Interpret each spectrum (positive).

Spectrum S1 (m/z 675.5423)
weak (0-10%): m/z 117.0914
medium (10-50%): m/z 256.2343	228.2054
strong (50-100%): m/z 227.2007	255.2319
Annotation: Tentative composition C38H75O9+. Another ion of the same compound would help confirm this. (p = 0.62). Elutes at 484 s.

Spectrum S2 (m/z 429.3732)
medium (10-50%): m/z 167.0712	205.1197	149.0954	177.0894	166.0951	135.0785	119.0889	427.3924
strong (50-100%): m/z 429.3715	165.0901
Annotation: Assigned ions: 165.0901 C10H13O2+, 149.0954 C10H13O+. Composition C29H49O2+; not identified further. Elutes at 488 s.

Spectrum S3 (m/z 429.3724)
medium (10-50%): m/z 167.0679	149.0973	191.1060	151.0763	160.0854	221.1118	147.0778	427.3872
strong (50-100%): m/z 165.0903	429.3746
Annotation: Formula: undetermined. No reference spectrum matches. Elutes at 489 s.

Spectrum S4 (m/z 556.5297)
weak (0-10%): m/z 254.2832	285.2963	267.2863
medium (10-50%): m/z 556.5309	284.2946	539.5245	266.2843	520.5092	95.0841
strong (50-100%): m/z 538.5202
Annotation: Mass differences fit H2O to 538.5202, 2 H2O to 520.5092. Main product ions: 538.5202 C34H68NO3+, 284.2946 C18H38NO+, 266.2843 C18H36N+. A weak lead: Cer 34:0;O3, C34H69NO4, [M+H]+. (p = 0.54). Elutes at 491 s.

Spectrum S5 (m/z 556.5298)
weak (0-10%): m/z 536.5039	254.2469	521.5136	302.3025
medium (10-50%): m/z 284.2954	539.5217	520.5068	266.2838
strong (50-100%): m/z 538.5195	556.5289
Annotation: Mass differences fit H2O to 538.5195, 2 H2O to 520.5068. Fragments: 538.5195 C34H68NO3+, 520.5068 C34H66NO2+, 284.2954 C18H38NO+, 266.2838 C18H36N+. A weak lead: Cer 34:0;O3, C34H69NO4, [M+H]+. (p = 0.54). Elutes at 493 s.

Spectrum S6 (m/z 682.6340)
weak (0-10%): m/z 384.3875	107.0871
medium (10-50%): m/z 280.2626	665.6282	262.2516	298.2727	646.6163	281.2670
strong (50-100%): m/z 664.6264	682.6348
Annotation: Peaks explained: 280.2626 C18H34NO+, 262.2516 C18H32N+. Composition C42H84NO5+; not identified further. Elutes at 494 s.

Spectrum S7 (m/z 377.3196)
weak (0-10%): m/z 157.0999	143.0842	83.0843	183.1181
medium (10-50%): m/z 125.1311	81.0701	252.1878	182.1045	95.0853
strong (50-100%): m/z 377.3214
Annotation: Tentative composition C28H41+. A better scan would help confirm this. Elutes at 495 s.

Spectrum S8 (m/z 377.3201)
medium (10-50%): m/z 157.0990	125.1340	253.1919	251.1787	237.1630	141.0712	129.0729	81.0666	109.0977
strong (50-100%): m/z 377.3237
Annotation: Formula: undetermined. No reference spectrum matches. Elutes at 496 s.

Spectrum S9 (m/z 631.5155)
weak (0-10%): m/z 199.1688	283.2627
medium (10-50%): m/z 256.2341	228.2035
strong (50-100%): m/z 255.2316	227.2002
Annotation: Formula candidates: C37H67N4O4+, score 0.11. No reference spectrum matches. Elutes at 497 s.

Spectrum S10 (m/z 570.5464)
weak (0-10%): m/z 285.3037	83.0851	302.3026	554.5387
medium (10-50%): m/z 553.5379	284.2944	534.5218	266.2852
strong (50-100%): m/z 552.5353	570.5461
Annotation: Mass differences fit H2O to 552.5353. Main product ions: 552.5353 C35H70NO3+, 284.2944 C18H38NO+. A weak lead: Cer 35:0;O3, C35H71NO4, [M+H]+. (p = 0.51). Elutes at 500 s.

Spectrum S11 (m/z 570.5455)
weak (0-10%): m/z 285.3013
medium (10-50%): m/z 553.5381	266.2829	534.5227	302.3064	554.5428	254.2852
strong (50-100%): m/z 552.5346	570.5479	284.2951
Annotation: Mass differences fit H2O to 552.5346, 2 H2O to 534.5227. Formula: undetermined. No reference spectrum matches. Elutes at 501 s.

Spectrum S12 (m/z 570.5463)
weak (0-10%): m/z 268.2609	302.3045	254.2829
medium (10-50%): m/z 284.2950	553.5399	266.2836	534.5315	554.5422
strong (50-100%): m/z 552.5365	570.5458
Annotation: Mass differences fit H2O to 552.5365. Peaks explained: 552.5365 C35H70NO3+, 284.2950 C18H38NO+, 266.2836 C18H36N+. A weak lead: Cer 35:0;O3, C35H71NO4, [M+H]+. (p = 0.51). Elutes at 502 s.

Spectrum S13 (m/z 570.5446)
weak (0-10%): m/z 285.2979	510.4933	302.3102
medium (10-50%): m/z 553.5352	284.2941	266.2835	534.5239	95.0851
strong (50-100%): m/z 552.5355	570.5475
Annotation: Mass differences fit 2 H2O to 534.5239. Fragments: 552.5355 C35H70NO3+, 534.5239 C35H68NO2+, 284.2941 C18H38NO+, 266.2835 C18H36N+. A weak lead: Cer 35:0;O3, C35H71NO4, [M+H]+. (p = 0.51). Elutes at 503 s.

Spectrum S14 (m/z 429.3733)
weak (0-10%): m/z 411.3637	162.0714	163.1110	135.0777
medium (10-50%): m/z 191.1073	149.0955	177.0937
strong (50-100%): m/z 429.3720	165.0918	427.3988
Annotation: Main product ions: 163.1110 C11H15O+, 149.0955 C10H13O+. Composition C29H49O2+; not identified further. Elutes at 503 s.

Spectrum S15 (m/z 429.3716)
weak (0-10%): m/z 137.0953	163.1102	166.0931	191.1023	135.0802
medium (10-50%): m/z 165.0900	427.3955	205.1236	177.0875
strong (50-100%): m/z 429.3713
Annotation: Fragments: 165.0900 C10H13O2+, 137.0953 C9H13O+, 135.0802 C9H11O+. Composition C29H49O2+; not identified further. Elutes at 504 s.

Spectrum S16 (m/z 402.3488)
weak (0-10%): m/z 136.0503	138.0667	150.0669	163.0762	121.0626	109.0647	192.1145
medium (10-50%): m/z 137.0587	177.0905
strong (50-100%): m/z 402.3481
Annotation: Fragments with one fitting formula: 109.0647 C7H9O+. Formula candidates: C23H49NO2P+, score 0.08. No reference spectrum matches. Elutes at 505 s.

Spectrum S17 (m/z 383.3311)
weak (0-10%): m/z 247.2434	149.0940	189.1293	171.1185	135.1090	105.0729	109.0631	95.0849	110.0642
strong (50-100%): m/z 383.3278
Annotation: Tentative composition C27H43O+. A better scan would help confirm this. Elutes at 505 s.

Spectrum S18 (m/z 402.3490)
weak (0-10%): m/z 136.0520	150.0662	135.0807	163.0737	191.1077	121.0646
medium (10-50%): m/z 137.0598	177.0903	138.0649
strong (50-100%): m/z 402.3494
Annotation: Fragments with one fitting formula: 135.0807 C9H11O+, 121.0646 C8H9O+. Formula: undetermined. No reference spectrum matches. Elutes at 506 s.

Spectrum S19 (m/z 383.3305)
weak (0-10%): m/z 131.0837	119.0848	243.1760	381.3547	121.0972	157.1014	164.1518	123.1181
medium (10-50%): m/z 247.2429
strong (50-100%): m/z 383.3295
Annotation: Fragments: 157.1014 C12H13+, 119.0848 C9H11+. Tentative composition C27H43O+. Elutes at 506 s.

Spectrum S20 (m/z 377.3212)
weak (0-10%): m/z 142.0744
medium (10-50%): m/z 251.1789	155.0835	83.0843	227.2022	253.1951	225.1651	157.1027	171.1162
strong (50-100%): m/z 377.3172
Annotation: Tentative composition C28H41+. A better scan would help confirm this. Elutes at 510 s.

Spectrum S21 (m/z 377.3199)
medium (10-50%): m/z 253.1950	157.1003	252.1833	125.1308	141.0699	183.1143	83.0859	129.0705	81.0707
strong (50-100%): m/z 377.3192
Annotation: Tentative composition C28H41+. Elutes at 512 s.

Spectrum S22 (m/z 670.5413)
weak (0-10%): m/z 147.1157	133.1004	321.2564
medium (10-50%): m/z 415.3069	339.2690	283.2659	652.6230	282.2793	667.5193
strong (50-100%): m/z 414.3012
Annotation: Fragment formulas: 414.3012 C26H40NO3+, 339.2690 C24H35O+. Tentative composition C42H72NO5+. (p = 0.71). Elutes at 515 s.
Candidates for C42H73NO6 [M+H-H2O]+, with the chance of each: 0.31 CCCCCCCCCCCCCCCC(=O)OC1CCC2(C)C(CCC3C2CC(O)C2(C)C(C(C)CCC(=O)NCC(=O)O)CCC32)C1; 0.69 not listed

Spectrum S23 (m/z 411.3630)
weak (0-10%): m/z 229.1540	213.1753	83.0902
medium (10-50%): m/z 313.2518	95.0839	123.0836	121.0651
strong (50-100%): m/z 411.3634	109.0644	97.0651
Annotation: Tentative composition C29H47O+. A better scan would help confirm this. (p = 0.79). Elutes at 517 s.
Candidates for C29H46O [M+H]+, with the chance of each: 0.10 Stigmasta-4,22-dien-3-one, CCC(C=CC(C)C1CCC2C3CCC4=CC(=O)CCC4(C)C3CCC12C)C(C)C; 0.07 C=C(CCC(C)C1CCC2C3CCC4=CC(=O)CCC4(C)C3CCC12C)C(C)(C)C; 0.05 C=C(C)C(C)(C)CCC(C)C1CCC2C3CCC4=CC(=O)CCC4(C)C3CCC12C; 0.03 C=C(CCC(C)C1CCC2C3CCC4=CC(=O)CCC4(C)C3CCC12C)C(C)CC; 0.75 not listed

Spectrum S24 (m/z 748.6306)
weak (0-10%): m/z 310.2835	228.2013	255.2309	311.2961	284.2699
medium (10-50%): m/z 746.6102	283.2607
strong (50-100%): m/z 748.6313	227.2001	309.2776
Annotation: Fragments: 309.2776 C20H37O2+, 255.2309 C16H31O2+, 227.2001 C14H27O2+. [M+NH4]+ of C42H82O9; a weak lead is CCCCCCCCCCCCCCCCCC(=O)OCCOCCOCCOCCOCCOCCOC(=O)CCCCCCCCCCC or something close to it. (p = 0.58). Elutes at 518 s.

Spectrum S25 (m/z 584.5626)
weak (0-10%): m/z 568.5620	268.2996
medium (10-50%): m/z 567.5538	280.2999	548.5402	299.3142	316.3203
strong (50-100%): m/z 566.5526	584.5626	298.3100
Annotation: Mass differences fit H2O to 566.5526, 2 H2O to 548.5402. Assigned ions: 548.5402 C36H70NO2+, 316.3203 C19H42NO2+, 298.3100 C19H40NO+, 280.2999 C19H38N+, 268.2996 C18H38N+. Composition C36H74NO4+; not identified further. Elutes at 520 s.

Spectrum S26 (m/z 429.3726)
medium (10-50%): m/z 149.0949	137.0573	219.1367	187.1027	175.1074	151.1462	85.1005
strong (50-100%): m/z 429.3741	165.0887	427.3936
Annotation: Assigned ions: 219.1367 C14H19O2+, 149.0949 C10H13O+, 85.1005 C6H13+. Tentative composition C29H49O2+. Elutes at 523 s.

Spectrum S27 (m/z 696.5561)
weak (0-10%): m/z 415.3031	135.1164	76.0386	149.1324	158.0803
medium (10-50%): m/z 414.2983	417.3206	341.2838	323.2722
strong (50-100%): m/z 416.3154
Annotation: Assigned ions: 416.3154 C26H42NO3+, 414.2983 C26H40NO3+. [M+H]+ of C44H73NO5; probably CCCCCC=CCC=CCCCCCCCC(=O)OC1CCC2(C)C(CCC3C2CCC2(C)C(C(C)CCC(=O)NCC(=O)O)CCC32)C1 or a near isomer. Likely class: Steroids and steroid derivatives. (p = 0.73). Elutes at 523 s.
Candidates for C44H73NO5 [M+H]+, with the chance of each: 0.73 CCCCCC=CCC=CCCCCCCCC(=O)OC1CCC2(C)C(CCC3C2CCC2(C)C(C(C)CCC(=O)NCC(=O)O)CCC32)C1; 0.27 not listed

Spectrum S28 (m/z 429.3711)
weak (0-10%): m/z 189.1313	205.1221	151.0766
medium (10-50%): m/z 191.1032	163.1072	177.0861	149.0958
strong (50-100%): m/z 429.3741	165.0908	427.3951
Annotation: Fragments: 205.1221 C13H17O2+, 165.0908 C10H13O2+, 149.0958 C10H13O+. Composition C29H49O2+; not identified further. Elutes at 524 s.

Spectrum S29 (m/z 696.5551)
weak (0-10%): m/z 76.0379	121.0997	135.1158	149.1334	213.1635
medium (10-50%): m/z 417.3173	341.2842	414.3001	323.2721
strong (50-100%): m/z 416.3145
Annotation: Peaks explained: 416.3145 C26H42NO3+, 414.3001 C26H40NO3+, 341.2842 C24H37O+, 323.2721 C24H35+, 213.1635 C16H21+, 135.1158 C10H15+. [M+H]+ of C44H73NO5; probably CCCCCC=CCC=CCCCCCCCC(=O)OC1CCC2(C)C(CCC3C2CCC2(C)C(C(C)CCC(=O)NCC(=O)O)CCC32)C1 or a near isomer. (p = 0.73). Elutes at 525 s.
Candidates for C44H73NO5 [M+H]+, with the chance of each: 0.73 CCCCCC=CCC=CCCCCCCCC(=O)OC1CCC2(C)C(CCC3C2CCC2(C)C(C(C)CCC(=O)NCC(=O)O)CCC32)C1; 0.27 not listed

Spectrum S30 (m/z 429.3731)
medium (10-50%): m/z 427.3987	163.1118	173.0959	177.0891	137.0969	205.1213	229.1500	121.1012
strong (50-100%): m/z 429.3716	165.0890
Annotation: Main product ions: 205.1213 C13H17O2+, 173.0959 C12H13O+, 163.1118 C11H15O+. Tentative composition C29H49O2+. Elutes at 525 s.

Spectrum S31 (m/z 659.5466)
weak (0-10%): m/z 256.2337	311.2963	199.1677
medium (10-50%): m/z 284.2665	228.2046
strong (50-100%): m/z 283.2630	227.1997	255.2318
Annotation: Main product ions: 283.2630 C18H35O2+, 255.2318 C16H31O2+, 227.1997 C14H27O2+, 199.1677 C12H23O2+. [M+H]+ of C38H74O8; probably CCCCCCCCCCCCCCCC(=O)OCCOCCOCCOCCOCCOC(=O)CCCCCCCCCCC or a near isomer. (p = 0.72). Elutes at 527 s.

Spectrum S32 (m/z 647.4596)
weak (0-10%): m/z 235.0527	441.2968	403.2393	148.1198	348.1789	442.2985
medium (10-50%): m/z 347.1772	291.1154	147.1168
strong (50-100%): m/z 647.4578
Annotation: Fragment formulas: 403.2393 C24H36O3P+, 291.1154 C23H15+, 147.1168 C11H15+. Tentatively Irgafos 168, CC(C)(C)c1ccc(OP(Oc2ccc(C(C)(C)C)cc2C(C)(C)C)Oc2ccc(C(C)(C)C)cc2C(C)(C)C)c(C(C)(C)C)c1 (C42H63O3P, [M+H]+). Likely class: Benzene and substituted derivatives. (p = 0.57). Elutes at 528 s.
Candidates for C42H63O3P [M+H]+, with the chance of each: 0.57 Irgafos 168, CC(C)(C)c1ccc(OP(Oc2ccc(C(C)(C)C)cc2C(C)(C)C)Oc2ccc(C(C)(C)C)cc2C(C)(C)C)c(C(C)(C)C)c1; 0.04 tris(3,5-ditert-butylphenyl) phosphite, CC(C)(C)c1cc(OP(Oc2cc(C(C)(C)C)cc(C(C)(C)C)c2)Oc2cc(C(C)(C)C)cc(C(C)(C)C)c2)cc(C(C)(C)C)c1; 0.39 not listed

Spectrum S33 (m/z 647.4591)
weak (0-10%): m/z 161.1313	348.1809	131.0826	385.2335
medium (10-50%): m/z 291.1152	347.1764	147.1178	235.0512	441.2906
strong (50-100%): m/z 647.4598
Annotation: Fragments: 347.1764 C20H28O3P+, 235.0512 C12H12O3P+, 161.1313 C12H17+. C42H64O3P+; most likely C42H63O3P as [M+H]+. No structure assigned. Likely class: Benzene and substituted derivatives. (p = 0.87). Elutes at 529 s.
Candidates for C42H63O3P [M+H]+, with the chance of each: 0.30 Irgafos 168, CC(C)(C)c1ccc(OP(Oc2ccc(C(C)(C)C)cc2C(C)(C)C)Oc2ccc(C(C)(C)C)cc2C(C)(C)C)c(C(C)(C)C)c1; 0.07 tris(3,5-ditert-butylphenyl) phosphite, CC(C)(C)c1cc(OP(Oc2cc(C(C)(C)C)cc(C(C)(C)C)c2)Oc2cc(C(C)(C)C)cc(C(C)(C)C)c2)cc(C(C)(C)C)c1; 0.63 not listed

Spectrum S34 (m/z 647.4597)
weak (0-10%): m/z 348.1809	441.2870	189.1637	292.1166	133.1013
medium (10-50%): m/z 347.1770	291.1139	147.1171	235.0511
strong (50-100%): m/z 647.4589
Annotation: Fragment formulas: 291.1139 C16H20O3P+, 235.0511 C12H12O3P+, 147.1171 C11H15+. Tentatively Irgafos 168, CC(C)(C)c1ccc(OP(Oc2ccc(C(C)(C)C)cc2C(C)(C)C)Oc2ccc(C(C)(C)C)cc2C(C)(C)C)c(C(C)(C)C)c1 (C42H63O3P, [M+H]+). Likely class: Benzene and substituted derivatives. (p = 0.58). Elutes at 530 s.
Candidates for C42H63O3P [M+H]+, with the chance of each: 0.58 Irgafos 168, CC(C)(C)c1ccc(OP(Oc2ccc(C(C)(C)C)cc2C(C)(C)C)Oc2ccc(C(C)(C)C)cc2C(C)(C)C)c(C(C)(C)C)c1; 0.04 tris(3,5-ditert-butylphenyl) phosphite, CC(C)(C)c1cc(OP(Oc2cc(C(C)(C)C)cc(C(C)(C)C)c2)Oc2cc(C(C)(C)C)cc(C(C)(C)C)c2)cc(C(C)(C)C)c1; 0.38 not listed

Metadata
Species: Homo sapiens
Mass spectrometer: maXis
Preparation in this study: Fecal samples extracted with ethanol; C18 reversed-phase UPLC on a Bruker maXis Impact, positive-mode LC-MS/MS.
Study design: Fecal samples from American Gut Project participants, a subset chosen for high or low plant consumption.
Sample: method: C18 RP-UPLC, Bruker maXis Impact, positive mode; material: feces; extract: ethanol
Title: AGP high/low plant consumption subset
